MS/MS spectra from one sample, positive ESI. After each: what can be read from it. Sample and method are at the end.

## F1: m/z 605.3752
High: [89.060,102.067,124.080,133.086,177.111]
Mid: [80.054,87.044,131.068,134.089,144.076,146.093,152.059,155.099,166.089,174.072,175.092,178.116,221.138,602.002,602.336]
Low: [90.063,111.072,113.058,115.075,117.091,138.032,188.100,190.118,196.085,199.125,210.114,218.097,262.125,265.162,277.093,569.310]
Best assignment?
Tentative composition C27H57O14+. Confidence 0.68. Observed at 4.5 min.
Ranked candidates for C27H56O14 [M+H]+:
COCCOCCOCCOCCOCCOCCOCCOCCOCCOCCOCCOCCOCCO, p=39%
none of these, p=61%
Fragment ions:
87.044 C4H7O2+
89.060 C4H9O2+
113.058 C6H9O2+
133.086 C6H13O3+
221.138 C10H21O5+

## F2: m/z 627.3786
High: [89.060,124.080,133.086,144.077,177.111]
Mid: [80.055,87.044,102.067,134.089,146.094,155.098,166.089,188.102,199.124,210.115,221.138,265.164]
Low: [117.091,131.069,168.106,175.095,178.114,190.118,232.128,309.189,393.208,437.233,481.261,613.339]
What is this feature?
Low-mass fragments fit 89.060 C4H9O2+, 87.044 C4H7O2+. No formula scored well. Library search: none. Observed at 4.5 min.

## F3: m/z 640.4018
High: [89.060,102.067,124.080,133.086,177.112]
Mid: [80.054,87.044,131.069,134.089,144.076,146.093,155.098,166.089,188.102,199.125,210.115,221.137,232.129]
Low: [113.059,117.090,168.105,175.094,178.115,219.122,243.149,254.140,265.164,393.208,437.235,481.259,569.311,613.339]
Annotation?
Low-mass fragments fit 89.060 C4H9O2+, 87.044 C4H7O2+. No formula scored well. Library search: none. Observed at 4.5 min.

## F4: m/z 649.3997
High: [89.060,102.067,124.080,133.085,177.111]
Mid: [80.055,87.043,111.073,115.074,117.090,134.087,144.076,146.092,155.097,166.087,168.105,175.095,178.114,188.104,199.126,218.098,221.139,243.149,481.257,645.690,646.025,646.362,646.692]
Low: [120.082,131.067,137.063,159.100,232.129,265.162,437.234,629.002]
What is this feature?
Low-mass fragments fit 89.060 C4H9O2+, 87.043 C4H7O2+. No formula scored well. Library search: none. Observed at 4.6 min.

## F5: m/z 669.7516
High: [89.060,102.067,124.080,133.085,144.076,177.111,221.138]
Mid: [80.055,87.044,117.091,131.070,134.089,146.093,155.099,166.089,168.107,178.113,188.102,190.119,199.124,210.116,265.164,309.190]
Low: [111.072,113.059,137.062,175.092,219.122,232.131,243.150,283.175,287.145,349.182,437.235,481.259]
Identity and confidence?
Low-mass fragments fit 89.060 C4H9O2+, 87.044 C4H7O2+. No formula scored well. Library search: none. Observed at 4.6 min.

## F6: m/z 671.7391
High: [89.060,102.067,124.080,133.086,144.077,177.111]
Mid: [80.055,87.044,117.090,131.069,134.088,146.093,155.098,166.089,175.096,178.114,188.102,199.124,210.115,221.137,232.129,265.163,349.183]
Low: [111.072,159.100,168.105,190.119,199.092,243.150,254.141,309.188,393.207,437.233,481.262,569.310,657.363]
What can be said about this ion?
Low-mass fragments fit 89.060 C4H9O2+, 87.044 C4H7O2+. No formula scored well. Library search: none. Observed at 4.6 min.

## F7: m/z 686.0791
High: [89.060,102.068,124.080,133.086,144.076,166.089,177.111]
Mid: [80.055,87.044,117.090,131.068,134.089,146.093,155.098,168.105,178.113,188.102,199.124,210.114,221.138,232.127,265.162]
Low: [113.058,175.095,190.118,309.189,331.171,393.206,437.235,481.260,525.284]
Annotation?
Low-mass fragments fit 89.060 C4H9O2+, 87.044 C4H7O2+. No formula scored well. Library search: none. Observed at 4.6 min.

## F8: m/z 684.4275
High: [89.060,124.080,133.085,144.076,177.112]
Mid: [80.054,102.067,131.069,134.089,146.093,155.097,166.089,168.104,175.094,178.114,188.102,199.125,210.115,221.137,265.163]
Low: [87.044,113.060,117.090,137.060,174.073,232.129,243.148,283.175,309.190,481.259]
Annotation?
Low-mass fragments fit 144.076 C5H10N3O2+, 89.060 C4H9O2+. No formula scored well. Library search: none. Observed at 4.6 min.

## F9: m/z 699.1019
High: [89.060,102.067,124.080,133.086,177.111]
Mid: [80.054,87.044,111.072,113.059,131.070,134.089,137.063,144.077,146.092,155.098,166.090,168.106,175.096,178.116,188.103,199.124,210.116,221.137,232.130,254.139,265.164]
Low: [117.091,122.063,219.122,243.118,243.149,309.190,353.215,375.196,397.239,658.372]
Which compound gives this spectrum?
Low-mass fragments fit 89.060 C4H9O2+, 87.044 C4H7O2+. No formula scored well. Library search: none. Observed at 4.6 min.

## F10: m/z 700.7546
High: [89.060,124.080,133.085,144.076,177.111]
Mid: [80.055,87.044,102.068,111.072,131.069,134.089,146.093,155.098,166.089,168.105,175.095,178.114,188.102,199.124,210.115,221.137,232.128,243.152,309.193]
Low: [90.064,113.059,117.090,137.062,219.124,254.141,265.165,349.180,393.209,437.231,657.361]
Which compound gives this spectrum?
Low-mass fragments fit 89.060 C4H9O2+, 87.044 C4H7O2+. No formula scored well. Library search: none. Observed at 4.6 min.

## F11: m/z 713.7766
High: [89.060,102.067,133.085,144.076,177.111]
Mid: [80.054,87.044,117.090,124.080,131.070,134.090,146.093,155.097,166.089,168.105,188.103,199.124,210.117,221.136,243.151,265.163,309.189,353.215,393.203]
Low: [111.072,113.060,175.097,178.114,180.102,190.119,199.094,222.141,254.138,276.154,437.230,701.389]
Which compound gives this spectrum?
Low-mass fragments fit 144.076 C5H10N3O2+, 89.060 C4H9O2+, 87.044 C4H7O2+. No formula scored well. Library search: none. Observed at 4.6 min.

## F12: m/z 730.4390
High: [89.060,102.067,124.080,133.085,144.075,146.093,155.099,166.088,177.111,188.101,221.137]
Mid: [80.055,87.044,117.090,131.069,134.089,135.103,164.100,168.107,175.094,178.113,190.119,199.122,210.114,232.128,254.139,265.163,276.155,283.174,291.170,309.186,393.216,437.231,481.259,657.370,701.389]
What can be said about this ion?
Low-mass fragments fit 89.060 C4H9O2+, 87.044 C4H7O2+. No formula scored well. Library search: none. Observed at 4.7 min.

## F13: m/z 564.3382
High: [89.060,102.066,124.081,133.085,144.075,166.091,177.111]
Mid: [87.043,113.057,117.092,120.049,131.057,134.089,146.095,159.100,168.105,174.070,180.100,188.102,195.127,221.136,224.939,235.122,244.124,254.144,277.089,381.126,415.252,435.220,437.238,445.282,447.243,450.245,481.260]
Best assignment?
Low-mass fragments fit 144.075 C5H10N3O2+, 89.060 C4H9O2+, 87.043 C4H7O2+. No formula scored well. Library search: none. Observed at 4.7 min.

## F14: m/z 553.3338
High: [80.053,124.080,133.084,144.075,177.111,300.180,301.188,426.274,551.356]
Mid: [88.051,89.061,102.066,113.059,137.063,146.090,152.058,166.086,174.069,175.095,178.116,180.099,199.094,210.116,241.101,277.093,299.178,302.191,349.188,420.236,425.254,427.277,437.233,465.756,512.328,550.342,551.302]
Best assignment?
Low-mass fragments fit 89.061 C4H9O2+. No formula scored well. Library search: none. Observed at 4.7 min.

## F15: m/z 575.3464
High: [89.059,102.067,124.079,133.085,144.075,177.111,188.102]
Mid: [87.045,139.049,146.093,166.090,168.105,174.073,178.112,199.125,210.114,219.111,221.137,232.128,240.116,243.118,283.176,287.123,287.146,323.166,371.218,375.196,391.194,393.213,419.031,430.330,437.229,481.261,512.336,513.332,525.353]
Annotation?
Low-mass fragments fit 89.059 C4H9O2+, 87.045 C4H7O2+. No formula scored well. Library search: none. Observed at 4.7 min.

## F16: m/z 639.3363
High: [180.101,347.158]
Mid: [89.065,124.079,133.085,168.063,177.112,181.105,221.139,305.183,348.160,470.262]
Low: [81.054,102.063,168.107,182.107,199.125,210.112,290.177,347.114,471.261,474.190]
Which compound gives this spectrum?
C34H47N4O8+; most likely C34H46N4O8 as [M+H]+. No structure assigned. Confidence 0.72. Observed at 4.8 min.
Fragment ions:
305.183 C12H25N4O5+

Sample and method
Source: Homo sapiens
Acquired on: maXis (Bruker Daltonics maXis series)
Preparation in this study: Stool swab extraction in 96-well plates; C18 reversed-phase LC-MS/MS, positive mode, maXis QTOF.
Dose: dilution factor 100
Material: human stool
Study: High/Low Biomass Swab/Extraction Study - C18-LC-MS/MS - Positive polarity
